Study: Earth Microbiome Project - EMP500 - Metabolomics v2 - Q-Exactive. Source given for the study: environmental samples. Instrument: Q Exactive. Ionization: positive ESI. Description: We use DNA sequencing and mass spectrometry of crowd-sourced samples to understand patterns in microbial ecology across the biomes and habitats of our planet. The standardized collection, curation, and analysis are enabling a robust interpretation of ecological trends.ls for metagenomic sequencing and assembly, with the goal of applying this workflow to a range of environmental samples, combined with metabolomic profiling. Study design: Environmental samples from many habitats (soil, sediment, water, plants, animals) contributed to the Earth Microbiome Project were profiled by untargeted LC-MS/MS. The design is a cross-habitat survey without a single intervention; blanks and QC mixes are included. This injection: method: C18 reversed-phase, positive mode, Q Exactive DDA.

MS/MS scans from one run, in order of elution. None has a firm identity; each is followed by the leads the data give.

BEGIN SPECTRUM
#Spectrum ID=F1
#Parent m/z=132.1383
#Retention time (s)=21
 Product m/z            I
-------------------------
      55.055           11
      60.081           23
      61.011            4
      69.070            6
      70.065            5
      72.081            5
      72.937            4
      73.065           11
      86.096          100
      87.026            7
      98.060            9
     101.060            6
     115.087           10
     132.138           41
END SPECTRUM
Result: Likely formula C7H17NO ([M+H]+, ion C7H18NO+).
Peaks: 55.055 C4H7+ loss of C3H11NO; 60.081 C3H10N+ loss of C4H8O; 69.070 C5H9+ loss of C2H9NO; 70.065 C4H8N+ loss of C3H10O; 72.081 C4H10N+ loss of C3H8O; 73.065 C4H9O+ loss of C3H9N; 86.096 C5H12N+ loss of C2H6O; 132.138 C7H18NO+ precursor

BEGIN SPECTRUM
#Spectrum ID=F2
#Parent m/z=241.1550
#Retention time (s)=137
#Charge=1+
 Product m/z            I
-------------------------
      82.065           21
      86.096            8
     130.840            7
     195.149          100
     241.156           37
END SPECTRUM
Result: Tentative composition C12H21N2O3+. Likely class: Carboxylic acids and derivatives.
Peaks: 82.065 C5H8N+ loss of C7H13NO3; 86.096 C5H12N+ loss of C7H9NO3; 195.149 C11H19N2O+ loss of CH2O2; 241.156 C12H21N2O3+ precursor

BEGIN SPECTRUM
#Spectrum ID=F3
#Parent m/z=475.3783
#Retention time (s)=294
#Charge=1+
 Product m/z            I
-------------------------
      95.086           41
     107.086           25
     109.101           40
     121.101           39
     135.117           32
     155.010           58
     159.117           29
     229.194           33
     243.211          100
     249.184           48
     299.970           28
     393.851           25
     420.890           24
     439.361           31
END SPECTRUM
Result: Tentative composition C30H51O4+.
Peaks: 95.086 C7H11+; 107.086 C8H11+; 109.101 C8H13+; 121.101 C9H13+; 135.117 C10H15+; 159.117 C12H15+; 229.194 C17H25+; 243.211 C18H27+; 249.184 C16H25O2+
Possible structures for C30H50O4 [M+H]+ (probability): Bryodulcosigenin, CC(CCC(O)C(C)(C)O)C1CCC2(C)C3CC=C4C(CCC(O)C4(C)C)C3(C)C(=O)CC12C 29%; Sapelin a, CC(C)(O)C1OCC(C2CCC3(C)C4=CCC5C(C)(C)C(O)CCC5(C)C4CCC23C)CC1O 6%; not listed 65%

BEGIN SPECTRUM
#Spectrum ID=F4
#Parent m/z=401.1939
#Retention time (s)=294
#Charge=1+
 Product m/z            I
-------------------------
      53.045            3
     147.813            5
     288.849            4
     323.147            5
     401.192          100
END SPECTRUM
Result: Tentative composition C21H30NaO6+.

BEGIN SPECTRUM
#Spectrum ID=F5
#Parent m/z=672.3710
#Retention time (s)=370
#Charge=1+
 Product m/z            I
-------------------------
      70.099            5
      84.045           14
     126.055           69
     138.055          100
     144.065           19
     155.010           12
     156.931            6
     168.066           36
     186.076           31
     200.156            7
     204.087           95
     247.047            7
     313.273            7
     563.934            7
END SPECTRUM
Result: Small ions: 168.066 C8H10NO3+, 144.065 C6H10NO3+, 138.055 C7H8NO2+, 126.055 C6H8NO2+, 84.045 C4H6NO+. Ranked ion formulas (unconfirmed): C30H59NO13P+, score 0.40; C35H55NNaO10+, score 0.17. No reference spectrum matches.

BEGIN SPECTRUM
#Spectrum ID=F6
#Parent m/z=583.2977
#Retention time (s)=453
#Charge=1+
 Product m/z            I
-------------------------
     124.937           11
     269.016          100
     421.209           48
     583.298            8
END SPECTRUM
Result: Ranked ion formulas (unconfirmed): C25H48N2O11P+, score 0.14; C27H43N4O10+, score 0.09. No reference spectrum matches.

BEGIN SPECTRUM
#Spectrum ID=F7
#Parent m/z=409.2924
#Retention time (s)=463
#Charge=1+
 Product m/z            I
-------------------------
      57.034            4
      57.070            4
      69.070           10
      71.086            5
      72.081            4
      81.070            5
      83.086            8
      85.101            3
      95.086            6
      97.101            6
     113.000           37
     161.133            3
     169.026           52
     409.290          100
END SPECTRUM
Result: Small ions: 97.101 C7H13+, 95.086 C7H11+, 85.101 C6H13+, 83.086 C6H11+, 81.070 C6H9+, 72.081 C4H10N+, 71.086 C5H11+, 69.070 C5H9+, 57.070 C4H9+, 57.034 C3H5O+. Ranked ion formulas (unconfirmed): C22H42NaO5+, score 0.10. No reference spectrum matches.

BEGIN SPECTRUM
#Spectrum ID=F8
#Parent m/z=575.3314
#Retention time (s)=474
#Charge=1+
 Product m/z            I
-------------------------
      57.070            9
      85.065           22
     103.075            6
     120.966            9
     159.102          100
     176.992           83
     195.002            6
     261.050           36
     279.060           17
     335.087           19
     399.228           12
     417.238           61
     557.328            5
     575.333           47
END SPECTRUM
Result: Small ions: 159.102 C8H15O3+, 103.075 C5H11O2+, 85.065 C5H9O+, 57.070 C4H9+. No confident formula. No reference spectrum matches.

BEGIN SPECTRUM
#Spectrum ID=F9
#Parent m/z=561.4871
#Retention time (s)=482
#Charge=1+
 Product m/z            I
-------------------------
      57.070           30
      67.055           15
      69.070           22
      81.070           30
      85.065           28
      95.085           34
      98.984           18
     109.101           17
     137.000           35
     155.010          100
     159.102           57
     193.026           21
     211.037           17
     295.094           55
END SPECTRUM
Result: Tentative composition C36H65O4+.
Peaks: 57.070 C4H9+; 67.055 C5H7+; 69.070 C5H9+; 81.070 C6H9+; 85.065 C5H9O+; 95.085 C7H11+; 109.101 C8H13+; 159.102 C8H15O3+

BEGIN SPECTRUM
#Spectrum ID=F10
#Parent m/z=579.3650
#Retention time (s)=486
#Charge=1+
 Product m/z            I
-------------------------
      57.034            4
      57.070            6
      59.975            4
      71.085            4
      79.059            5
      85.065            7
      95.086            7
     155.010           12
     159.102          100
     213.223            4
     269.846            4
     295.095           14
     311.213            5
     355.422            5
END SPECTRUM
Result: Tentative composition C29H56O9P+.
Peaks: 57.034 C3H5O+; 57.070 C4H9+; 71.085 C5H11+; 85.065 C5H9O+; 95.086 C7H11+; 155.010 C3H8O5P+; 159.102 C8H15O3+; 295.095 C11H20O7P+

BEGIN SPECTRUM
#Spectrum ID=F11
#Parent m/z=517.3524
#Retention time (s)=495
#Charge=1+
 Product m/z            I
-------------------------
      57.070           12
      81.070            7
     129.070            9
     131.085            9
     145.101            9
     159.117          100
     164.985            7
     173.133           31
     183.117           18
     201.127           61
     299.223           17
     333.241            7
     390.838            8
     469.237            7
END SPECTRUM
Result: Tentative composition C31H49O6+.
Peaks: 57.070 C4H9+; 81.070 C6H9+; 129.070 C10H9+; 131.085 C10H11+; 145.101 C11H13+; 159.117 C12H15+; 173.133 C13H17+; 183.117 C14H15+; 201.127 C14H17O+

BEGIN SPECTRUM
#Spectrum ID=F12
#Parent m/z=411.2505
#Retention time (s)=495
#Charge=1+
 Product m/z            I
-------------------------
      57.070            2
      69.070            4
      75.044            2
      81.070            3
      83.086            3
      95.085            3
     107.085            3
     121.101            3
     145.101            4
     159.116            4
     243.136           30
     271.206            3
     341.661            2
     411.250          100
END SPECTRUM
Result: Tentative composition C24H36NaO4+.
Peaks: 57.070 C4H9+; 69.070 C5H9+; 75.044 C3H7O2+; 81.070 C6H9+; 83.086 C6H11+; 95.085 C7H11+; 107.085 C8H11+; 121.101 C9H13+; 145.101 C11H13+; 159.116 C12H15+; 243.136 C14H20NaO2+ loss of C10H16O2; 271.206 C19H27O+ loss of C5H9NaO3; 411.250 C24H36NaO4+ precursor

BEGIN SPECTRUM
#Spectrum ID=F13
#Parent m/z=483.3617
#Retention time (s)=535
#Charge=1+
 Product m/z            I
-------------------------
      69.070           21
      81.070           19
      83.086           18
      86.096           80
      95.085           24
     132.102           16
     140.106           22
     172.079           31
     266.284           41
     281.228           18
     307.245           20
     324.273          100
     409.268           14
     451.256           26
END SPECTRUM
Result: Likely formula C27H50N2O3S ([M+H]+, ion C27H51N2O3S+). Likely class: Carboxylic acids and derivatives.
Peaks: 69.070 C5H9+; 81.070 C6H9+; 83.086 C6H11+; 86.096 C5H12N+; 95.085 C7H11+; 132.102 C6H14NO2+; 140.106 C8H14NO+; 172.079 C8H14NOS+; 266.284 C18H36N+; 307.245 C20H35S+ loss of C7H16N2O3
